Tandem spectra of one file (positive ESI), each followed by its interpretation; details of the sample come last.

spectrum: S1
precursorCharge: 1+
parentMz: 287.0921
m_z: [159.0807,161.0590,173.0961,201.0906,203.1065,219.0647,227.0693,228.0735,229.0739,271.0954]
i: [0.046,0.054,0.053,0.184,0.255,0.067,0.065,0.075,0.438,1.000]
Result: Probably not a sample metabolite as such: calcium adduct ion, CaC10H19N2O5+. (p = 0.67). Elutes at 34.5 min.

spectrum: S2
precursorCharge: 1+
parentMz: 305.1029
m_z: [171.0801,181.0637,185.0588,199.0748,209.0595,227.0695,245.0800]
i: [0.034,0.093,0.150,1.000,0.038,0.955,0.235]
assignment: [null,"C13H9O+","C12H9O2+","C13H11O2+",null,"C14H11O3+","C14H13O4+"]
Result: Ion C16H17O6+, likely [M+H]+ of C16H16O6; structure open. (p = 0.86). Elutes at 33.8 min.

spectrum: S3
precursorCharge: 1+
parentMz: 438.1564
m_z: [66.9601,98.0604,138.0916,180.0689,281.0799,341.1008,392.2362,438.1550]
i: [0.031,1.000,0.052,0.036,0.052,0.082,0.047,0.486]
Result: Fragments with one fitting formula: 138.0916 C8H12NO+, 98.0604 C5H8NO+. Tentative formulas, best first: C24H24NO7+ 0.26. Elutes at 33.3 min.

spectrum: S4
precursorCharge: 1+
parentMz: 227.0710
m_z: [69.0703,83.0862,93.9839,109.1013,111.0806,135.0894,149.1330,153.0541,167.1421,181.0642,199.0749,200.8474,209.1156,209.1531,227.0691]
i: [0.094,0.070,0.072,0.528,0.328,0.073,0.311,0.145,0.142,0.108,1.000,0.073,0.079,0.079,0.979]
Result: Best ion formula, uncertain: C14H11O3+. Elutes at 33.9 min.

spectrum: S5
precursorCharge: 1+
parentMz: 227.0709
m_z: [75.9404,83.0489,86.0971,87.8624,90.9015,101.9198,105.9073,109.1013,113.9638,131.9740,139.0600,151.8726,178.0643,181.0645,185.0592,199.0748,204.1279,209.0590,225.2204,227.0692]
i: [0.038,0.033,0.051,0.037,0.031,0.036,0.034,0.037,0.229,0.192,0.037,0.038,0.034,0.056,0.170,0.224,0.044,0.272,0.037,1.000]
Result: Mass differences fit H2O to 209.0590, CO to 199.0748, C2H2O to 185.0592, CH2O2 to 181.0645. Fragments with one fitting formula: 86.0971 C5H12N+. Commonly read as 86.0971 (leucine or isoleucine immonium), though other structures fit. Elutes at 34.6 min.

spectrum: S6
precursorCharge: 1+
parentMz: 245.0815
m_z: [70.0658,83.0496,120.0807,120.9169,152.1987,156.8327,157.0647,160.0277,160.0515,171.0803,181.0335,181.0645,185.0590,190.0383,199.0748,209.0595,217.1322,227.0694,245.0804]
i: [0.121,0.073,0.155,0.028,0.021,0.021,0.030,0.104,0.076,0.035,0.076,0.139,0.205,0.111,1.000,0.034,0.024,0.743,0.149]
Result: Mass differences fit H2O to 227.0694, CH2O2 to 199.0748, C2H4O2 to 185.0590, CH2O2 + H2O to 181.0645. Fragments with one fitting formula: 83.0496 C5H7O+, 70.0658 C4H8N+. Elutes at 34.6 min.

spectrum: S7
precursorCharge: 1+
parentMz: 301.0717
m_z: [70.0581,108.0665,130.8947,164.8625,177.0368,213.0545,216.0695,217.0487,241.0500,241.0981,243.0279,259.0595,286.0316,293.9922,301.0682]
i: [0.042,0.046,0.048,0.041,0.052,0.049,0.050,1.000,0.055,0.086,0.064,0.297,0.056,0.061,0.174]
assignment: [null,null,null,null,null,"C13H9O3+",null,"C12H9O4+","C14H9O4+",null,"C13H7O5+","C14H11O5+",null,null,"precursor"]
Result: Best ion formula, uncertain: C16H13O6+. (p = 0.73). Elutes at 33.0 min.

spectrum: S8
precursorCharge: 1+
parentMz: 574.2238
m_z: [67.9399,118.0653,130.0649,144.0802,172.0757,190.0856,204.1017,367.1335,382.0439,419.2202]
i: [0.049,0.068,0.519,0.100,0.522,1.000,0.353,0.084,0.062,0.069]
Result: Fragments with one fitting formula: 144.0802 C10H10N+, 130.0649 C9H8N+, 118.0653 C8H8N+. Commonly read as 130.0649 (indole methylene), though other structures fit. Elutes at 34.6 min.

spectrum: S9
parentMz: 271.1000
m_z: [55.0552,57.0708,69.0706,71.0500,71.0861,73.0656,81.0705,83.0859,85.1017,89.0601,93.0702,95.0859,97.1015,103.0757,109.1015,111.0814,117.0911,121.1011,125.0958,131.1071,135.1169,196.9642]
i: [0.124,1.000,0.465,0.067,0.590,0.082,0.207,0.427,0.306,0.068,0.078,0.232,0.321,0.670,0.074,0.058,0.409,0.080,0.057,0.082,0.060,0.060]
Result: Fragments with one fitting formula: 135.1169 C10H15+, 131.1071 C7H15O2+, 121.1011 C9H13+, 117.0911 C6H13O2+, 109.1015 C8H13+, 103.0757 C5H11O2+, 97.1015 C7H13+, 95.0859 C7H11+, 93.0702 C7H9+, 89.0601 C4H9O2+, 85.1017 C6H13+, 83.0859 C6H11+, 81.0705 C6H9+, 73.0656 C4H9O+, 71.0861 C5H11+, 69.0706 C5H9+. Elutes at 35.4 min.

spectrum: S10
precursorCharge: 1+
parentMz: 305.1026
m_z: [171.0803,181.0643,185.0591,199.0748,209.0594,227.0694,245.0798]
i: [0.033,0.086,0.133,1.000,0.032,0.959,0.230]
assignment: [null,"C13H9O+","C12H9O2+","C13H11O2+",null,"C14H11O3+","C14H13O4+"]
Result: Ion C16H17O6+, likely [M+H]+ of C16H16O6; structure open. (p = 0.86). Elutes at 35.2 min.

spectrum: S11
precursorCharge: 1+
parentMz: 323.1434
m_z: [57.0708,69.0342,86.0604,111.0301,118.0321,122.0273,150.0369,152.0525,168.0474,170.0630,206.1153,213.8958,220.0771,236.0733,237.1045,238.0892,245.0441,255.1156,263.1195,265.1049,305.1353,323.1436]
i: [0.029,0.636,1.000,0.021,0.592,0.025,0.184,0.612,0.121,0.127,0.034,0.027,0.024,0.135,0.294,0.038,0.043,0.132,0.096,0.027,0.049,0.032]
assignment: [null,"C4H5O+","C4H8NO+",null,"C4H8NOS+",null,"C8H8NS+","C8H10NS+","C8H10NOS+","C8H12NOS+",null,null,null,"C12H14NO2S+","C12H17N2OS+",null,null,"C12H19N2O2S+","C14H19N2OS+",null,null,"precursor"]
Result: Best ion formula, uncertain: C16H23N2O3S+. (p = 0.85). Elutes at 33.2 min.

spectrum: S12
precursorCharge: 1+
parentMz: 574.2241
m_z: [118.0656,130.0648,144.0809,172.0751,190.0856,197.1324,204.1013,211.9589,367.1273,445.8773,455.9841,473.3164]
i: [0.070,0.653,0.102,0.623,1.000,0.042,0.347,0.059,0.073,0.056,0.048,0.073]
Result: Fragments with one fitting formula: 144.0809 C10H10N+, 130.0648 C9H8N+, 118.0656 C8H8N+. Commonly read as 130.0648 (indole methylene), though other structures fit. Tentative formulas, best first: C24H36N3O13+ 0.08. Elutes at 33.3 min.

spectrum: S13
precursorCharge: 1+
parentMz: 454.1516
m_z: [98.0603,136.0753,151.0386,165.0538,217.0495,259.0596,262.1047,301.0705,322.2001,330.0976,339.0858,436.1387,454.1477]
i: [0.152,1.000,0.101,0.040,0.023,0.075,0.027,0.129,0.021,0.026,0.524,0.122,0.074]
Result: Mass differences fit H2O to 436.1387. Tentative formulas, best first: C24H24NO8+ 0.64. If C24H24NO8+: fragments: 436.1387 C24H22NO7+, 339.0858 C19H15O6+, 301.0705 C16H13O6+, 259.0596 C14H11O5+, 151.0386 C8H7O3+, 136.0753 C8H10NO+, 98.0603 C5H8NO+. Elutes at 33.1 min.

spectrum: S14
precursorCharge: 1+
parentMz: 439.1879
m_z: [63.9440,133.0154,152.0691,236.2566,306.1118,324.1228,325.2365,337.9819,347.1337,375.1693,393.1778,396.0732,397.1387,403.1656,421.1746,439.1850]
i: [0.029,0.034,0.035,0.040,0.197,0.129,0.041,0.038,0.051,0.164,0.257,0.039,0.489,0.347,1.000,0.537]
assignment: [null,null,null,null,"C19H16NO3+","C19H18NO4+",null,null,null,"C23H23N2O3+",null,null,"C21H21N2O6+","C24H23N2O4+","C24H25N2O5+","precursor"]
Result: Best ion formula, uncertain: C24H27N2O6+. (p = 0.57). Elutes at 33.4 min.

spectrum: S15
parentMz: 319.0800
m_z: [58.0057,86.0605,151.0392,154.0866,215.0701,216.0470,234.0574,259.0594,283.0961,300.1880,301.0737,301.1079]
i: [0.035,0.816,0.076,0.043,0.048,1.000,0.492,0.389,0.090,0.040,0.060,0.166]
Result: Mass differences fit C2H4O2 to 259.0594. Fragments with one fitting formula: 86.0605 C4H8NO+. Elutes at 33.9 min.

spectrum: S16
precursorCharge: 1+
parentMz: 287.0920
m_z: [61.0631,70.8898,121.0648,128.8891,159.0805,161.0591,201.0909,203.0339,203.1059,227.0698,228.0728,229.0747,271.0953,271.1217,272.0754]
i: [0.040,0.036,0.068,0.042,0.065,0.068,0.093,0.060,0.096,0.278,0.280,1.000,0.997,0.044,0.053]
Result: Probably not a sample metabolite as such: calcium adduct ion, CaC10H19N2O5+. (p = 0.67). Elutes at 35.0 min.

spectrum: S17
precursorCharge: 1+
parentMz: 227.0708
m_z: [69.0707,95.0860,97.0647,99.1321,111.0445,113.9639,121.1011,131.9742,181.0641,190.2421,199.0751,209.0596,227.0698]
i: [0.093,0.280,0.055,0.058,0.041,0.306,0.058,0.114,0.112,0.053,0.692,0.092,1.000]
assignment: [null,null,null,null,"C6H7O2+",null,null,null,"C13H9O+",null,"C13H11O2+","C14H9O2+","precursor"]
Result: Ion C14H11O3+, likely [M+H]+ of C14H10O3; structure open. (p = 0.79). Elutes at 35.3 min.
Candidates for C14H10O3 [M+H]+, with the chance of each: 0.11 Dithranol, O=C1c2c(O)cccc2Cc2cccc(O)c21; 0.09 4-hydroxy-1,2-dihydroanthracene-9,10-dione, O=C1C2=C(C(=O)c3ccccc31)C(O)=CCC2; 0.05 7-hydroxy-9,10-dihydrophenanthrene-1,4-dione, O=C1C=CC(=O)C2=C1CCc1cc(O)ccc12; 0.04 CC1=C2OC=Cc3ccc(C)c(c32)C(=O)C1=O; 0.71 something else

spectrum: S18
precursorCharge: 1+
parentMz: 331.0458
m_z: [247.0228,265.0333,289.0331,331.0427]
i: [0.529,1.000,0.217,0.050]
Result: Tentative formulas, best first: C16H11O8+ 0.76. If C16H11O8+: assigned ions: 289.0331 C14H9O7+, 265.0333 C12H9O7+, 247.0228 C12H7O6+. Elutes at 34.7 min.

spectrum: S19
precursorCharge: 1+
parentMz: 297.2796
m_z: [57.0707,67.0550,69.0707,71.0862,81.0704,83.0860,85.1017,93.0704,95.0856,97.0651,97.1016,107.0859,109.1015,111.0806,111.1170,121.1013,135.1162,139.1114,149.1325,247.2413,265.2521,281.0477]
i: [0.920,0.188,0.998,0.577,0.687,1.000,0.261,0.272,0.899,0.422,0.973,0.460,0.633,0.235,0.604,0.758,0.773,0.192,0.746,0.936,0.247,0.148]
assignment: ["C4H9+","C5H7+","C5H9+","C5H11+","C6H9+","C6H11+","C6H13+","C7H9+","C7H11+","C6H9O+","C7H13+","C8H11+","C8H13+","C7H11O+","C8H15+","C9H13+","C10H15+","C9H15O+","C11H17+","C18H31+","C18H33O+",null]
Result: Tentatively the lipid FA 18:1 methyl ester (C19H36O2, [M+H]+). (p = 0.64). Elutes at 34.0 min.

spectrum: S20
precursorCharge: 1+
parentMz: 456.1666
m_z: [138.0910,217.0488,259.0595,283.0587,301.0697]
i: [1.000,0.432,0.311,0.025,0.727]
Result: Tentative formulas, best first: C24H26NO8+ 0.49. Elutes at 34.2 min.

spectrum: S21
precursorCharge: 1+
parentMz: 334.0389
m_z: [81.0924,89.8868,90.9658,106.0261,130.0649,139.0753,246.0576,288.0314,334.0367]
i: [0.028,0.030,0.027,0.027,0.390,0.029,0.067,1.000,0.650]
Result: Mass differences fit CH2O2 to 288.0314. Tentative formulas, best first: C15H12NO6S+ 0.70. If right, neutral C15H11NO6S, [M+H]+. If C15H12NO6S+: assigned ions: 288.0314 C14H10NO4S+, 246.0576 C13H12NO2S+, 130.0649 C9H8N+. Elutes at 34.0 min.

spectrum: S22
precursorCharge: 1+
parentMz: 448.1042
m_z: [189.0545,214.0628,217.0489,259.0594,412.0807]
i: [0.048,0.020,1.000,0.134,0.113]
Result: Mass differences fit 2 H2O to 412.0807. Tentative formulas, best first: C19H23NNaO8S+ 0.29. Elutes at 34.1 min.

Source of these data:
Sample origin: Streptomyces coelicolor
MS platform: Diones UltiMate 3000
Preparation in this study: Crude extracts of Streptomyces coelicolor analysed by UPLC-MS/MS on a Dionex UltiMate 3000 system.
Dataset: Streptomyces data August 2019
Tags: Streptomyces
